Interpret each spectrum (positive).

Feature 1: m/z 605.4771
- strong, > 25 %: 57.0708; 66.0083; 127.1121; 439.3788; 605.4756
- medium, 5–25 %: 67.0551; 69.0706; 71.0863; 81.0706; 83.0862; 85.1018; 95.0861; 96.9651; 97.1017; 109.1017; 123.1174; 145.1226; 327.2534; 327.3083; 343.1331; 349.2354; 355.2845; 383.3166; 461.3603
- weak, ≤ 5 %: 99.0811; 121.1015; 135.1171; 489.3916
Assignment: Likely formula C35H66O6 ([M+Na]+, ion C35H66NaO6+). Retention 12.3 min. Energy setting: 27.5.
Peak assignments: 605.4756: C35H66NaO6+ precursor; 383.3166: C23H43O4+; 355.2845: C19H40NaO4+; 349.2354: C19H34NaO4+; 327.2534: C19H35O4+; 145.1226: C8H17O2+; 127.1121: C8H15O+; 109.1017: C8H13+; 99.0811: C6H11O+; 97.1017: C7H13+; 95.0861: C7H11+; 85.1018: C6H13+; 83.0862: C6H11+; 81.0706: C6H9+; 71.0863: C5H11+; 69.0706: C5H9+; 67.0551: C5H7+; 57.0708: C4H9+

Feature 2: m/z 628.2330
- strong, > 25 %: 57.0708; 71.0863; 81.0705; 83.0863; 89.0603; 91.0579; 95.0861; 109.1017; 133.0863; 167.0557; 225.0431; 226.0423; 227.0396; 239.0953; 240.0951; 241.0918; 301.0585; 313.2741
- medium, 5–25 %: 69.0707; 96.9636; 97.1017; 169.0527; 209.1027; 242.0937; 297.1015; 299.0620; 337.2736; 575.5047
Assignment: Low-mass fragments fit 133.0863 C6H13O3+, 109.1017 C8H13+, 97.1017 C7H13+, 95.0861 C7H11+, 89.0603 C4H9O2+, 83.0863 C6H11+, 81.0705 C6H9+, 71.0863 C5H11+, 69.0707 C5H9+. Often a marker: 133.0863 (polyethylene glycol unit), 89.0603 (polyethylene glycol unit); isomers are possible. Retention 12.4 min. Energy setting: 27.5.

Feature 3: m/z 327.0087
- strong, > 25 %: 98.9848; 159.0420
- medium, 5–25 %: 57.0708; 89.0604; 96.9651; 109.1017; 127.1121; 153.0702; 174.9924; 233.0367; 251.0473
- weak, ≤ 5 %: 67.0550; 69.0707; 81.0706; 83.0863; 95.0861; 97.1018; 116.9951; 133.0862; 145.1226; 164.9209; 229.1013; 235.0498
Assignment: Ion formula probably C9H19Cl3O4P+. The spectrum may be mixed. Retention 12.4 min. Energy setting: 27.5.

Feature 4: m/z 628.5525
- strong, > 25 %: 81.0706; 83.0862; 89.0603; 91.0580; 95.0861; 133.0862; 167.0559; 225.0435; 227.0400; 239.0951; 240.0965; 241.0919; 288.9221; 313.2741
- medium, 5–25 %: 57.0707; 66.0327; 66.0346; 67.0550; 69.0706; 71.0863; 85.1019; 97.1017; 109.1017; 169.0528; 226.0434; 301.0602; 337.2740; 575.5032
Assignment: Ion formula probably C37H74NO6+. The spectrum may be mixed. Retention 12.4 min. Energy setting: 27.5.
Peak assignments: 313.2741: C19H37O3+; 167.0559: C5H11O6+; 109.1017: C8H13+; 97.1017: C7H13+; 95.0861: C7H11+; 85.1019: C6H13+; 83.0862: C6H11+; 81.0706: C6H9+; 71.0863: C5H11+; 69.0706: C5H9+; 67.0550: C5H7+; 57.0707: C4H9+

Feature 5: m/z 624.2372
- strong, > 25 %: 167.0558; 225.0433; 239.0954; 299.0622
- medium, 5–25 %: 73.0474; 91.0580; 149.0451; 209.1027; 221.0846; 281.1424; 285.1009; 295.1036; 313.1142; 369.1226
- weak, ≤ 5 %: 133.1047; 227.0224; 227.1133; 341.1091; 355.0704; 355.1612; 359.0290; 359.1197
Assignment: Likely siloxane background ion. Retention 12.4 min. Energy setting: 27.5.

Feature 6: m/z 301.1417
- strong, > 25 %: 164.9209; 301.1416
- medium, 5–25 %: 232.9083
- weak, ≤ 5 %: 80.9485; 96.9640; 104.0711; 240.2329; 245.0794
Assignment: The ion is C16H22NaO4+. This ion alone may not settle the call. Some main peaks are unassigned, so the spectrum may be mixed. Retention 12.4 min. Energy setting: 27.5.

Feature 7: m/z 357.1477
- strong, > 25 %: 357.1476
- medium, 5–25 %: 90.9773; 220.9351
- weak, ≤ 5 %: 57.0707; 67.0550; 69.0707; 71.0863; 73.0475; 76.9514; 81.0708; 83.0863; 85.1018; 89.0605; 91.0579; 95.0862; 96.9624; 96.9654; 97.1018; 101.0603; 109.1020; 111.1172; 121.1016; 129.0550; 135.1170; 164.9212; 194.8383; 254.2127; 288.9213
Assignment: Low-mass fragments fit 129.0550 C6H9O3+, 111.1172 C8H15+, 109.1020 C8H13+, 101.0603 C5H9O2+, 97.1018 C7H13+, 95.0862 C7H11+, 89.0605 C4H9O2+, 85.1018 C6H13+, 83.0863 C6H11+, 81.0708 C6H9+, 71.0863 C5H11+, 69.0707 C5H9+, 67.0550 C5H7+, 57.0707 C4H9+. Retention 12.4 min. Energy setting: 27.5.

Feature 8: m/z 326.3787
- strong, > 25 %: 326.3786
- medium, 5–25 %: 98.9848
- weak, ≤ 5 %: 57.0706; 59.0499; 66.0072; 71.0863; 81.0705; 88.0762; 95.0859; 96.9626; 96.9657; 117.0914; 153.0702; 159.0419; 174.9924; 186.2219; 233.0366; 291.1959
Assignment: Ion formula probably C22H48N+. Retention 12.5 min. Energy setting: 27.5.

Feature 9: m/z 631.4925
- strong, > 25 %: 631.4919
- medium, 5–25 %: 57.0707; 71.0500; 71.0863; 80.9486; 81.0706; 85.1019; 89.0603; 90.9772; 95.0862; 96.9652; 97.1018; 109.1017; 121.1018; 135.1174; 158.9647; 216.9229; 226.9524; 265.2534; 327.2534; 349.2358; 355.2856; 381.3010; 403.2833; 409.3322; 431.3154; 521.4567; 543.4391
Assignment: Likely formula C37H68O6 ([M+Na]+, ion C37H68NaO6+). Likely class: Glycerolipids. Retention 12.5 min. Energy setting: 27.5.
Peak assignments: 631.4919: C37H68NaO6+ precursor; 543.4391: C33H60NaO4+; 521.4567: C31H62NaO4+; 431.3154: C25H44NaO4+; 403.2833: C23H40NaO4+; 381.3010: C23H41O4+; 355.2856: C21H39O4+; 349.2358: C19H34NaO4+; 265.2534: C18H33O+; 109.1017: C8H13+; 97.1018: C7H13+; 95.0862: C7H11+; 85.1019: C6H13+; 81.0706: C6H9+; 71.0863: C5H11+; 71.0500: C4H7O+; 57.0707: C4H9+

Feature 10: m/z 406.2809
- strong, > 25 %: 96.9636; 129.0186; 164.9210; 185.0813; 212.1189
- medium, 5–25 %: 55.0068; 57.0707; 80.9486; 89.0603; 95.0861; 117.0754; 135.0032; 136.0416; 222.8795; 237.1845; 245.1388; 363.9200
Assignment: Likely formula C20H36O7 ([M+NH4]+, ion C20H40NO7+). Retention 12.5 min. Energy setting: 27.5.

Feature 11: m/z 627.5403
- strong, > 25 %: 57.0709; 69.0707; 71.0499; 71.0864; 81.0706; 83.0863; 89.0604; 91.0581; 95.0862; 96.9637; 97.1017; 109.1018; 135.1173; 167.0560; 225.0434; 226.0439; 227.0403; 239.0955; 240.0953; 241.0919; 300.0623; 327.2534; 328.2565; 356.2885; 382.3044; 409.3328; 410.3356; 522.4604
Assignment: Ion formula probably C37H72NO6+. What was isolated is the M+1 isotope of that ion. Retention 12.5 min. Energy setting: 27.5.

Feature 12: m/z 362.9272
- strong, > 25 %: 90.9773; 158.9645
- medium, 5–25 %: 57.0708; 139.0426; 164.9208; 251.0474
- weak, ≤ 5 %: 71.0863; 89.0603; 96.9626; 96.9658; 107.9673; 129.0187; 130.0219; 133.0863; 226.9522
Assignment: Likely salt cluster ion: C5H5O10Na6+. Retention 12.6 min. Energy setting: 27.5.

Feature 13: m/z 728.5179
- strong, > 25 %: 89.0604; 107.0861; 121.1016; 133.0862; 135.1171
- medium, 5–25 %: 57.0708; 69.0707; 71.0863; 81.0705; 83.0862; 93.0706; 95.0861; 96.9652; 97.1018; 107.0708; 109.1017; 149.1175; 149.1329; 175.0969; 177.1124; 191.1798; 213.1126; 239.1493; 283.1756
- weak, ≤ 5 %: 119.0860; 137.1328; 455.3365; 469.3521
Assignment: Ion formula probably C36H74NO13+. This spectrum alone may not be enough to confirm it. Retention 12.6 min. Energy setting: 27.5.
Candidates for C36H70O13 [M+NH4]+, with the chance of each: 0.12 CCCCCCCCCC(=O)OCCOCCOCCOCCOCCOCCOCCOCCOCCOCCOC(=O)CCCCC; 0.08 CCCCC(CC)C(=O)OCCOCCOCCOCCOCCOCCOCCOCCOCCOCCOC(=O)C(CC)CCCC; 0.04 CCCCCCCC(=O)OCCOCCOCCOCCOCCOCCOCCOCCOCCOCCOC(=O)C(CC)CCCC; 0.76 not listed
Peak assignments: 283.1756: C12H27O7+; 239.1493: C10H23O6+; 213.1126: C11H17O4+; 191.1798: C14H23+; 177.1124: C8H17O4+; 175.0969: C8H15O4+; 133.0862: C6H13O3+; 119.0860: C9H11+; 109.1017: C8H13+; 107.0861: C8H11+; 107.0708: C4H11O3+; 97.1018: C7H13+; 95.0861: C7H11+; 93.0706: C7H9+; 89.0604: C4H9O2+; 83.0862: C6H11+; 81.0705: C6H9+; 71.0863: C5H11+; 69.0707: C5H9+; 57.0708: C4H9+

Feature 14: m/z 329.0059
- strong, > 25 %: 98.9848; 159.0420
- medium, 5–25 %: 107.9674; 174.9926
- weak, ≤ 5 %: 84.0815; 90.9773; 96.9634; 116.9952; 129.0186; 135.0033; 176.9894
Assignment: Ion formula probably C9H19Cl3O4P+. What was isolated is the M+2 isotope of that ion. Retention 12.6 min. Energy setting: 27.5.

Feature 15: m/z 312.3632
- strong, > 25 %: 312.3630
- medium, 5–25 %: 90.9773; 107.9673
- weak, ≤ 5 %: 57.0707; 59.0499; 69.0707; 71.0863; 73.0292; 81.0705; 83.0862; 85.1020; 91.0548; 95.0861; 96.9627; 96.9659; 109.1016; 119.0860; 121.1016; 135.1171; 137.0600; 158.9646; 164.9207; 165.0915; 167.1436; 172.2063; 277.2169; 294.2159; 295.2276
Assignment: Ion formula probably C21H46N+. This spectrum alone may not be enough to confirm it. The spectrum may be mixed. Retention 12.6 min. Energy setting: 27.5.

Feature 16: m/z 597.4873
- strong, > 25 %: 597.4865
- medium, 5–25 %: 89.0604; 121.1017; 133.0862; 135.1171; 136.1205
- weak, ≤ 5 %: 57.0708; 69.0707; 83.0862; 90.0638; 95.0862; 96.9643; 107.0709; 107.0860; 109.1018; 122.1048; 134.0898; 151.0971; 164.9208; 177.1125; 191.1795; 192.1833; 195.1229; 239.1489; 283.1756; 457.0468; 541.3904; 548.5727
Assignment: Low-mass fragments fit 151.0971 C6H15O4+, 133.0862 C6H13O3+, 109.1018 C8H13+, 107.0860 C8H11+, 107.0709 C4H11O3+, 95.0862 C7H11+, 89.0604 C4H9O2+, 83.0862 C6H11+, 69.0707 C5H9+. Often a marker: 133.0862 (polyethylene glycol unit), 89.0604 (polyethylene glycol unit); isomers are possible. Retention 12.7 min. Energy setting: 27.5.

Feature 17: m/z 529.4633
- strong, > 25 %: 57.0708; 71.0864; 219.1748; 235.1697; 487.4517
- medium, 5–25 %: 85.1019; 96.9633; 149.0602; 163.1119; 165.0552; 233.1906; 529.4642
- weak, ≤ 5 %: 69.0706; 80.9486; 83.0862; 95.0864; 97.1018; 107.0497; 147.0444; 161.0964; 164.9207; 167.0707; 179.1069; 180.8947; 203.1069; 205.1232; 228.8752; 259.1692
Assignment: Ion formula probably C35H61O3+. Retention 12.7 min. Energy setting: 27.5.
Candidates, with the chance of each: 0.30 CCCCCCCCCCCCCCCCCCOC(=O)CC(O)c1cc(C(C)(C)C)c(O)c(C(C)(C)C)c1 as [M+H-H2O]+; 0.12 CCCCCCCCCCCCCCCCCCOC(=O)C=Cc1cc(C(C)(C)C)c(O)c(C(C)(C)C)c1 as [M+H]+; 0.58 not listed
Peak assignments: 529.4642: C35H61O3+ precursor; 487.4517: C33H59O2+; 235.1697: C15H23O2+; 233.1906: C16H25O+; 219.1748: C15H23O+; 165.0552: C9H9O3+; 163.1119: C11H15O+; 149.0602: C9H9O2+; 107.0497: C7H7O+; 97.1018: C7H13+; 85.1019: C6H13+; 71.0864: C5H11+; 57.0708: C4H9+

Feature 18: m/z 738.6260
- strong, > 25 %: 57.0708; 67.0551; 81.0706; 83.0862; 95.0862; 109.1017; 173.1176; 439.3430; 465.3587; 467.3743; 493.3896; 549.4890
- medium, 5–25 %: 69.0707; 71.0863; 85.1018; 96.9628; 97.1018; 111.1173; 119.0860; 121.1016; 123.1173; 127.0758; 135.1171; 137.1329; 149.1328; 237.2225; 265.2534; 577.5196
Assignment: [M+NH4]+ of C44H80O7; a weak lead is CCCCCC=CCC=CCCCCCCCC(=O)OCC(CO)COC(=O)CCCC(=O)OC(CCCCCCCC)CCCCCCCC or something close to it. Retention 12.7 min. Energy setting: 27.5.
Peak assignments: 549.4890: C35H65O4+; 493.3896: C30H53O5+; 467.3743: C28H51O5+; 465.3587: C28H49O5+; 439.3430: C26H47O5+; 265.2534: C18H33O+; 237.2225: C16H29O+; 173.1176: C9H17O3+; 127.0758: C7H11O2+; 119.0860: C9H11+; 111.1173: C8H15+; 109.1017: C8H13+; 97.1018: C7H13+; 95.0862: C7H11+; 85.1018: C6H13+; 83.0862: C6H11+; 81.0706: C6H9+; 71.0863: C5H11+; 69.0707: C5H9+; 67.0551: C5H7+; 57.0708: C4H9+

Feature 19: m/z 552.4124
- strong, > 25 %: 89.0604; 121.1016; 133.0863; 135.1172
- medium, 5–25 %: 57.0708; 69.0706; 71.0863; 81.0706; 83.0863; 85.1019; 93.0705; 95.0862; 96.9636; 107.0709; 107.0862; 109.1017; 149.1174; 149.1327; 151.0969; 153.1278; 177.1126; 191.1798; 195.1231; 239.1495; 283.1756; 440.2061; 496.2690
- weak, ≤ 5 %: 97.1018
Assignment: Ion formula probably C28H58NO9+. Retention 12.7 min. Energy setting: 27.5.
Peak assignments: 283.1756: C12H27O7+; 239.1495: C10H23O6+; 195.1231: C8H19O5+; 191.1798: C14H23+; 177.1126: C8H17O4+; 153.1278: C10H17O+; 151.0969: C6H15O4+; 133.0863: C6H13O3+; 109.1017: C8H13+; 107.0862: C8H11+; 107.0709: C4H11O3+; 97.1018: C7H13+; 95.0862: C7H11+; 93.0705: C7H9+; 89.0604: C4H9O2+; 85.1019: C6H13+; 83.0863: C6H11+; 81.0706: C6H9+; 71.0863: C5H11+; 69.0706: C5H9+; 57.0708: C4H9+

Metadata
Source: Homo sapiens
MS platform: Thermo Q Exactive Orbitrap
Preparation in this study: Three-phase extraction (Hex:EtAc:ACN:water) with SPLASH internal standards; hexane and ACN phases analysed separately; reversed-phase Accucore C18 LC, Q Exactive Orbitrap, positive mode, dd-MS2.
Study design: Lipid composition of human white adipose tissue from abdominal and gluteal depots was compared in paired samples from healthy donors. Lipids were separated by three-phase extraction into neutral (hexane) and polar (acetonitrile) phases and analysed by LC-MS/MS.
Extract: hexane phase (neutral lipids)
Clinical group: healthy
Material: adipose tissue
Sample: chromatography: Reversed phase; Thermo Accucore C18 (150 x 2.1mm,2.6um)
Project: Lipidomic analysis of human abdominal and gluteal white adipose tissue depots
